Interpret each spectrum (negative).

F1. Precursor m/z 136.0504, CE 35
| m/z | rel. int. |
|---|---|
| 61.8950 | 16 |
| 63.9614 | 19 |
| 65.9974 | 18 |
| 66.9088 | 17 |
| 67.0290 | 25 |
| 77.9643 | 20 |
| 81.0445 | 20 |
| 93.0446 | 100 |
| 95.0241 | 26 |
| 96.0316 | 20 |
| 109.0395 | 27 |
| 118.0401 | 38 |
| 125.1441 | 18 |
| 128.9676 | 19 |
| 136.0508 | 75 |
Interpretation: Losses from the precursor: H2O to 118.0401, HCN to 109.0395, HNCO to 93.0446. No confident formula. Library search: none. It comes off at 272 s.

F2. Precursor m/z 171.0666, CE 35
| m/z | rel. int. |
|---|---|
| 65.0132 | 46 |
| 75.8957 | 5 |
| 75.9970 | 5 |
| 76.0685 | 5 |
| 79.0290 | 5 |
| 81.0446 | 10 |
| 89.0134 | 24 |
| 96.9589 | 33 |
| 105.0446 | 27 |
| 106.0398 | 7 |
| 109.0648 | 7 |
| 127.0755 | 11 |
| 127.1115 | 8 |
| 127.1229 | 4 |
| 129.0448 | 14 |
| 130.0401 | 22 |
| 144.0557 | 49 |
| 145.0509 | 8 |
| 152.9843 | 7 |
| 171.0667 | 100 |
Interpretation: Losses from the precursor: HCN to 144.0557. Fragments with one fitting formula: 145.0509 C6H9O4-. No confident formula. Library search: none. It comes off at 257 s.

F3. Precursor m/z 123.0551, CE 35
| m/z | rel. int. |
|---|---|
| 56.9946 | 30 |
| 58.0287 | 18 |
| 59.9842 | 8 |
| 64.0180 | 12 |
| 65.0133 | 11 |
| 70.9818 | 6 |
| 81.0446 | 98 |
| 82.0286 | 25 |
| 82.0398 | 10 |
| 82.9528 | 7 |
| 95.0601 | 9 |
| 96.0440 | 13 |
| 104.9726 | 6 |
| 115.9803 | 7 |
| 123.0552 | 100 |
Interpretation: Losses from the precursor: C2H2O to 81.0446. No confident formula. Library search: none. The spectrum may be mixed. It comes off at 267 s.

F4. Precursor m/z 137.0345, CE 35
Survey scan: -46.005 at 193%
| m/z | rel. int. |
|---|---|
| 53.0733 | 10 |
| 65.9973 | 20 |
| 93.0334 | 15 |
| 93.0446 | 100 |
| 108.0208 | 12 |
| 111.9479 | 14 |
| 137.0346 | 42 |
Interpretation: Losses from the precursor: CO2 to 93.0446. Fragments with one fitting formula: 108.0208 C4H2N3O-. No confident formula. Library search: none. It comes off at 300 s.

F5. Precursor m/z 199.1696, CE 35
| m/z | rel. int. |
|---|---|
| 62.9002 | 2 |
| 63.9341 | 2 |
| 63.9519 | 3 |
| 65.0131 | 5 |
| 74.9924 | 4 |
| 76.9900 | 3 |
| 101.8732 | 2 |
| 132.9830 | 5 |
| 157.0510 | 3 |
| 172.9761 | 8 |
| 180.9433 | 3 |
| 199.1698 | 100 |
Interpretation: Ion formula probably C12H23O2-. This scan alone may not settle the call. The spectrum may be mixed. It comes off at 271 s.

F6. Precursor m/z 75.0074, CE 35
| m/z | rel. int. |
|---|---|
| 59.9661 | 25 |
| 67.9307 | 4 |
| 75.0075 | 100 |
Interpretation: Reads as inorganic or metal-containing ion. This scan alone may not settle the call. Confidence 0.78. It comes off at 280 s.

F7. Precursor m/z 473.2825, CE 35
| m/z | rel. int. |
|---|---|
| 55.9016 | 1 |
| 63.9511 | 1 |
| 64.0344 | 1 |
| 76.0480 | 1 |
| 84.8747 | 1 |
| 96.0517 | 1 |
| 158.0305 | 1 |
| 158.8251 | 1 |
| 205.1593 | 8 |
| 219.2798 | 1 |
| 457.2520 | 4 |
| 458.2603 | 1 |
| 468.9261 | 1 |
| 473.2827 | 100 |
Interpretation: Ion formula probably C28H42O4P-. This scan alone may not settle the call. Confidence 0.76. It comes off at 276 s.
Assigned peaks: 473.2827 C28H42O4P- precursor; 458.2603 C27H39O4P-•; 457.2520 C27H38O4P-; 205.1593 C14H21O-
Structure candidates for C28H43O4P [M-H]-, most likely first: bis(3,5-ditert-butyl-4-hydroxyphenyl)phosphinic acid, CC(C)(C)c1cc(P(=O)(O)c2cc(C(C)(C)C)c(O)c(C(C)(C)C)c2)cc(C(C)(C)C)c1O (23%); bis(2,4-ditert-butylphenyl) hydrogen phosphate, CC(C)(C)c1ccc(OP(=O)(O)Oc2ccc(C(C)(C)C)cc2C(C)(C)C)c(C(C)(C)C)c1 (10%); CC(C)(C)CC(C)(C)c1ccc(OP(=O)(O)Oc2ccc(C(C)(C)CC(C)(C)C)cc2)cc1 (4%); something else (63%)

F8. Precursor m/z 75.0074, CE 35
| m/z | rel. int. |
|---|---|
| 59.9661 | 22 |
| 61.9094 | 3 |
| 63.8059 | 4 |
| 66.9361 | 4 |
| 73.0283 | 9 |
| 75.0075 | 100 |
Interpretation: Reads as inorganic or metal-containing ion. Confidence 0.80. It comes off at 256 s.

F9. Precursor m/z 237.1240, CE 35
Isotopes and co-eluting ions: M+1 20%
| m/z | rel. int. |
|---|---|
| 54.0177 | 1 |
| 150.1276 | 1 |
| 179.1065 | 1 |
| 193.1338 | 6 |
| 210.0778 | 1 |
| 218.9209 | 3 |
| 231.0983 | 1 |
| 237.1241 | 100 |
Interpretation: Ion formula probably C12H17N2O3-. It comes off at 272 s.

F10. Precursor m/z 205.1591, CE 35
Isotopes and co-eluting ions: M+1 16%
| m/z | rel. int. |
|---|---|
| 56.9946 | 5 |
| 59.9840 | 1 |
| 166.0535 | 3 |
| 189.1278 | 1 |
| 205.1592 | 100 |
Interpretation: Ion formula probably C14H21O-. Possibly formed in the source. It comes off at 272 s.

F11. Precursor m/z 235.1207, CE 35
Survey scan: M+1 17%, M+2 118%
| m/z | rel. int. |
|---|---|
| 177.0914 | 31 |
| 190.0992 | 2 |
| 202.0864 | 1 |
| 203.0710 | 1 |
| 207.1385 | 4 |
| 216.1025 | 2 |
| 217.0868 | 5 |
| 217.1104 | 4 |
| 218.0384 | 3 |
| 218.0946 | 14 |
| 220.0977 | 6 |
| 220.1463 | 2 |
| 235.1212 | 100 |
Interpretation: Losses from the precursor: NH3 to 218.0946, H2O to 217.1104. Ranked ion formulas (unconfirmed): C11H15N4O2- (73% of fragment height). If right, neutral C11H16N4O2, [M-H]-. If C11H15N4O2-: assigned ions: 218.0946 C11H12N3O2-, 217.1104 C11H13N4O-, 190.0992 C10H12N3O-. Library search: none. It comes off at 284 s.

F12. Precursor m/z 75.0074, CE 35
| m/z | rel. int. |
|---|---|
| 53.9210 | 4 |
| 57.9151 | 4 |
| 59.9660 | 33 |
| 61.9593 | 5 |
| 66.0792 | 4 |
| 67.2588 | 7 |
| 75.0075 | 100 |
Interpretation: Reads as inorganic or metal-containing ion. Confidence 0.65. It comes off at 291 s.

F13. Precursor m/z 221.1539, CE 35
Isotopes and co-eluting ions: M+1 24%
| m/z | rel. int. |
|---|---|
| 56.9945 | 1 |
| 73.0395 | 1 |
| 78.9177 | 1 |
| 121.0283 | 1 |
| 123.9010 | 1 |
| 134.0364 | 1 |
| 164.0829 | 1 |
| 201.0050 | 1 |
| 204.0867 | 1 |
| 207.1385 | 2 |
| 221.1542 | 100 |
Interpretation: Ion formula probably C14H21O2-. This scan alone may not settle the call. It comes off at 273 s.

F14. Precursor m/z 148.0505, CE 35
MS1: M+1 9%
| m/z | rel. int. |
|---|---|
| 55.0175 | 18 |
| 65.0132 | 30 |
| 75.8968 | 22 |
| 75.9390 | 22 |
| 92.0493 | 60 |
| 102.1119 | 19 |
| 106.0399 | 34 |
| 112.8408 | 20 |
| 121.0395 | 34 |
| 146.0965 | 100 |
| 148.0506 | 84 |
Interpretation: Losses from the precursor: HCN to 121.0395, C2H2O to 106.0399. No confident formula. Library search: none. It comes off at 271 s.

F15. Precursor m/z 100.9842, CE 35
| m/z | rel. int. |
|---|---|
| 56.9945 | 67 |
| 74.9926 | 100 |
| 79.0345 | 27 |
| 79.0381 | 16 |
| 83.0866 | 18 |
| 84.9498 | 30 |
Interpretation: Losses from the precursor: CO2 to 56.9945. No confident formula. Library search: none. It comes off at 292 s.

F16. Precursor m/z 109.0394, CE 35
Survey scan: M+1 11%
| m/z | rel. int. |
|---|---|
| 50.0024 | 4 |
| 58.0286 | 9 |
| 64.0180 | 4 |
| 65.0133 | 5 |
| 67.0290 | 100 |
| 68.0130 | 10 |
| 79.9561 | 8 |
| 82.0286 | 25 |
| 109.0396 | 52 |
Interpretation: Losses from the precursor: HCN to 82.0286, C2H2O to 67.0290. No confident formula. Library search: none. It comes off at 279 s.

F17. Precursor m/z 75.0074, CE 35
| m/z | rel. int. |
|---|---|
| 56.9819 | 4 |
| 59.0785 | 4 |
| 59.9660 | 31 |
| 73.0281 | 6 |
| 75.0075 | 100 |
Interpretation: Reads as inorganic or metal-containing ion. Confidence 0.65. It comes off at 269 s.

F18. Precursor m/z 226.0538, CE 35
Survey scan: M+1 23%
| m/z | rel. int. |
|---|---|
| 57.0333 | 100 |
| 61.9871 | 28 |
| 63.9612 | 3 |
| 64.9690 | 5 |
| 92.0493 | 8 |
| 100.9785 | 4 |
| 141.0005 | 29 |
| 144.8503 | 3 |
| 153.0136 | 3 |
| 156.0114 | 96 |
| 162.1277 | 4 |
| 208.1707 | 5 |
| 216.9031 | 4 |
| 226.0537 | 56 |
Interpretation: Ion formula probably C10H12NO3S-. The call may need more than this one scan. It comes off at 257 s.

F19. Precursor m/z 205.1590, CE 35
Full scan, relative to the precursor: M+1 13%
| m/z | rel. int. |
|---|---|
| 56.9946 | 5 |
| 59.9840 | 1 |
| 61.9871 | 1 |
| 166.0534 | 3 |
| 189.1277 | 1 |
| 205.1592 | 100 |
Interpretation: Ion formula probably C14H21O-. This scan alone may not settle the call. It comes off at 294 s.

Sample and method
Mass spectrometer: Q Exactive
Preparation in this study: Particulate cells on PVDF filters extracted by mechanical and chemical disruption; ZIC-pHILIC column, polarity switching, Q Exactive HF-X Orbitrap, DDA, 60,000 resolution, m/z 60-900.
Time: 0 hours
Dose: 90 nM
Treatment: 13C7,15N-labelled homarine
Material: marine particulate matter on filter
Latitude and longitude as deposited: 48.15 N, 123.01 W
Setting: Puget Sound seawater, 8 m depth, summer
Method: HILIC negative mode DDA
Title: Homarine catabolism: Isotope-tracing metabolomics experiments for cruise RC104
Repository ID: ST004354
